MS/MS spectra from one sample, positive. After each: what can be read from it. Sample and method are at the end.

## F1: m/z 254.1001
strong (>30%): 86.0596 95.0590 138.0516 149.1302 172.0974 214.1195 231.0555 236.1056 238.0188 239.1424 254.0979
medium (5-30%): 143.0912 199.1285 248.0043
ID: By mass alone: 86.0596 C4H8NO+. Observed at 4.5 min.

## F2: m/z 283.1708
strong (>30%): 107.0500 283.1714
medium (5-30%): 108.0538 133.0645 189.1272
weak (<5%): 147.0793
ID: Formula candidates: C19H23O2+ 0.86. Top candidate: [M+H]+ of C19H22O2. Under C19H23O2+: peaks explained: 189.1272 C13H17O+, 133.0645 C9H9O+, 107.0500 C7H7O+. Observed at 4.5 min.

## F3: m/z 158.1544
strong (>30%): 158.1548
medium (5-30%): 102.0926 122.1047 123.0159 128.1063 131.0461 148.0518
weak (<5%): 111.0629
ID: Ion C9H20NO+, likely [M+H]+ of C9H19NO; structure open. Observed at 4.5 min.

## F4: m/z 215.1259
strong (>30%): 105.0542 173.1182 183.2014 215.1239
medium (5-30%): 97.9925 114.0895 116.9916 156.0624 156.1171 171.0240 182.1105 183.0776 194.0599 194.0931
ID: By mass alone: 105.0542 C4H9O3+. Observed at 4.8 min.

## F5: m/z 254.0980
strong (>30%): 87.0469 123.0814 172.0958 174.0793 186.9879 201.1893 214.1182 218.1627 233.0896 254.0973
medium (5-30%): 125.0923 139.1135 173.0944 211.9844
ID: By mass alone: 139.1135 C9H15O+. Observed at 5.0 min.

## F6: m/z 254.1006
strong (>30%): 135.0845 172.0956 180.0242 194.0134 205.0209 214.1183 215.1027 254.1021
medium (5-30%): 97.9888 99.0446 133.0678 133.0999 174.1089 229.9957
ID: Unknown. Observed at 5.0 min.

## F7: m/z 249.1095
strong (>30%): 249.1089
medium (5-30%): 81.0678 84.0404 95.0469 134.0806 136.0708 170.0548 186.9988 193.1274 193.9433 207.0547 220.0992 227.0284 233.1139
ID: Ion formula probably C12H18NaO4+. Another ion of the same compound would help confirm this. Observed at 5.3 min.

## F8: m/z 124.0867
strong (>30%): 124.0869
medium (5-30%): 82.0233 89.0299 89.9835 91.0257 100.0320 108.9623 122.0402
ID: Ion formula probably C6H10N3+. This scan alone may not settle the call. Observed at 5.3 min.

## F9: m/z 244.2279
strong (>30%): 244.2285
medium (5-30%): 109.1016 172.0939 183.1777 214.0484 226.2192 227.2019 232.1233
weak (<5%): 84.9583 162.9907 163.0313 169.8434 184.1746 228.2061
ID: Ion formula C14H30NO2+; adduct and structure open. Observed at 5.5 min.

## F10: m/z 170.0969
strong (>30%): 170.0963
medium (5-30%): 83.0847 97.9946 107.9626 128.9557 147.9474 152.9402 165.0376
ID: Ion formula C12H12N+; adduct and structure open. This scan alone may not settle the call. Observed at 5.6 min.

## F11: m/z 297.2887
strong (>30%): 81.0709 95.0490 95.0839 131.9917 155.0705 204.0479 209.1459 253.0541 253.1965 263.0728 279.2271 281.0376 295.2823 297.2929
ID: Ion formula probably C18H37N2O+. This scan alone may not settle the call. Much of the strong signal is not assigned to this ion. Observed at 5.7 min.

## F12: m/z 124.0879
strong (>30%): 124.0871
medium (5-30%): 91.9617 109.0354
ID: Ion formula probably C6H10N3+. This scan alone may not settle the call. Observed at 5.8 min.

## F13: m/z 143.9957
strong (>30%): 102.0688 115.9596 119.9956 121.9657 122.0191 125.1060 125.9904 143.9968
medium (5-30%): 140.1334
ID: Reads as inorganic or metal-containing ion. This scan alone may not settle the call. Observed at 5.9 min.

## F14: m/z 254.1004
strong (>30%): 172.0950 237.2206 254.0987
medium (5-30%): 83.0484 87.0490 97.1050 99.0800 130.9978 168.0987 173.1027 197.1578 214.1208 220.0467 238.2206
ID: Mass differences fit C3H2O3 to 168.0987. By mass alone: 173.1027 C6H13N4O2+. Observed at 5.9 min.

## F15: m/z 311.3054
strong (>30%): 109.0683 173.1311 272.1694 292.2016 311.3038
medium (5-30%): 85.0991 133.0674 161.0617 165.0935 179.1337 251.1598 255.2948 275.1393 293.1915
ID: Ion formula probably C19H39N2O+. This scan alone may not settle the call. Much of the strong signal is not assigned to this ion. Observed at 6.0 min.

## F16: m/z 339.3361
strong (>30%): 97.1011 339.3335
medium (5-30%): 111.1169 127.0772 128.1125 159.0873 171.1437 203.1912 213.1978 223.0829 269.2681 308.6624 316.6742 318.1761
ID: By mass alone: 111.1169 C8H15+, 97.1011 C7H13+. Observed at 6.0 min.

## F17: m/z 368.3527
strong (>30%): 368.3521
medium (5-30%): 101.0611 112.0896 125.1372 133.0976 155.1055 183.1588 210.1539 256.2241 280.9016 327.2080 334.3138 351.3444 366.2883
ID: Ion formula probably C23H46NO2+. Observed at 6.2 min.

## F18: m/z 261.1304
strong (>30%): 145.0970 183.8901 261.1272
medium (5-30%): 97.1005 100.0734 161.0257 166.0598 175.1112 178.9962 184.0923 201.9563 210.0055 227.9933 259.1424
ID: By mass alone: 145.0970 C6H13N2O2+, 97.1005 C7H13+. Observed at 6.2 min.

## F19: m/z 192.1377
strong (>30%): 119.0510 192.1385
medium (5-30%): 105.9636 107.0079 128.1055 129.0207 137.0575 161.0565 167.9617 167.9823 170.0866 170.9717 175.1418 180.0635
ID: Ion formula probably C12H18NO+. This scan alone may not settle the call. Much of the strong signal is not assigned to this ion. Observed at 6.2 min.

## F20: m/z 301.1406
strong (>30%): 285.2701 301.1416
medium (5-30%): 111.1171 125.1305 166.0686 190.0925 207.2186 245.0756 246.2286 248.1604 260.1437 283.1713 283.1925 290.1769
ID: Ion formula C16H22NaO4+; adduct and structure open. Another ion of the same compound would help confirm this. Much of the strong signal is not assigned to this ion. Observed at 6.4 min.

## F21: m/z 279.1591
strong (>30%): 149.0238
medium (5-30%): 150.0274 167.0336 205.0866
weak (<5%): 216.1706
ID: Tentatively Dibutyl phthalate, CCCCOC(=O)c1ccccc1C(=O)OCCCC or a related isomer (C16H22O4, [M+H]+). Observed at 6.5 min.
Candidates for C16H22O4 [M+H]+, with the chance of each: Dibutyl phthalate, CCCCOC(=O)c1ccccc1C(=O)OCCCC, p=0.19; 2-O-butan-2-yl 1-O-butyl benzene-1,2-dicarboxylate, CCCCOC(=O)c1ccccc1C(=O)OC(C)CC, p=0.06; Diisobutyl phthalate, CC(C)COC(=O)c1ccccc1C(=O)OCC(C)C, p=0.05; Octyl hydrogen phthalate, CCCCCCCCOC(=O)c1ccccc1C(=O)O, p=0.03; other, p=0.67
Peak formulas, by exact mass: m/z 149.0238 C8H5O3+; m/z 167.0336 C8H7O4+; m/z 205.0866 C12H13O3+ loss of C4H10O

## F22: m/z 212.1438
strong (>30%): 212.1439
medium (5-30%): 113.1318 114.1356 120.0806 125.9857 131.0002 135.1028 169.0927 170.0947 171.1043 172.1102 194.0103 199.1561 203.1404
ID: Ion formula probably C15H18N+. Observed at 6.7 min.

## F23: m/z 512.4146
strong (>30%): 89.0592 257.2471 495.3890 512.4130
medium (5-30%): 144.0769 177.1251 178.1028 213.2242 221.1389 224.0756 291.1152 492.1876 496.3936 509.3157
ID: Mass differences fit NH3 to 495.3890. By mass alone: 89.0592 C4H9O2+. Possible markers: 89.0592 (polyethylene glycol unit). Observed at 6.9 min.

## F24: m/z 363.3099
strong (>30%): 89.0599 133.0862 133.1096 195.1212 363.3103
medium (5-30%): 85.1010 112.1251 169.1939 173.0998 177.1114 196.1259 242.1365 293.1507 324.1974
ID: Ion formula probably C20H43O5+. Observed at 6.9 min.

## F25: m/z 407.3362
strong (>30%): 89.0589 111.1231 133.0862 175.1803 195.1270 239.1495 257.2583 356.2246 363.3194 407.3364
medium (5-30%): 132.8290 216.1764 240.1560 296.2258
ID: Ion formula probably C22H47O6+. Another ion of the same compound would help confirm this. Much of the strong signal is not assigned to this ion. Observed at 6.9 min.

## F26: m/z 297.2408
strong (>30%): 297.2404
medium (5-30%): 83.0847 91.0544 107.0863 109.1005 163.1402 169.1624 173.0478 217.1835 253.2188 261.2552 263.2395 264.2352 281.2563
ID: By mass alone: 107.0863 C8H11+, 91.0544 C7H7+, 83.0847 C6H11+. Possible markers: 91.0544 (benzyl or tropylium). Observed at 6.9 min.

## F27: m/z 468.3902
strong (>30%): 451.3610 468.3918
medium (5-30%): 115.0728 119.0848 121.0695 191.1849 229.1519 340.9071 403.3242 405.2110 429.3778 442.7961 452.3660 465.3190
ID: Ion formula C24H54NO7+; adduct and structure open. This scan alone may not settle the call. Much of the strong signal is not assigned to this ion. Observed at 6.9 min.

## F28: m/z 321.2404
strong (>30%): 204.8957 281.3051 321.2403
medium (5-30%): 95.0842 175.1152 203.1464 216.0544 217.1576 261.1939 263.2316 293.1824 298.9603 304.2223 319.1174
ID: Ion formula probably C18H34NaO3+. Another ion of the same compound would help confirm this. Much of the strong signal is not assigned to this ion. Observed at 7.0 min.

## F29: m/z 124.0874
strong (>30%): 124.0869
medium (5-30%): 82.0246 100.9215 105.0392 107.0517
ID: Ion formula probably C6H10N3+. Observed at 7.0 min.

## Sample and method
Organism: Homo sapiens
Instrument: maXis
Study design: Skin swabs from Hadza people and from chimpanzees, plus environmental items such as repellents, were profiled by untargeted LC-MS/MS. The design compares skin of different body sites and species against control blanks.
Preparation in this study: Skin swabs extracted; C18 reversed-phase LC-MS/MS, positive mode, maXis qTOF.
Run details: method: C18 reversed-phase, positive mode, maXis; material: skin swab
Dataset: Skin of the Hadza - C18-LC-MS/MS Positive Polarity
Repository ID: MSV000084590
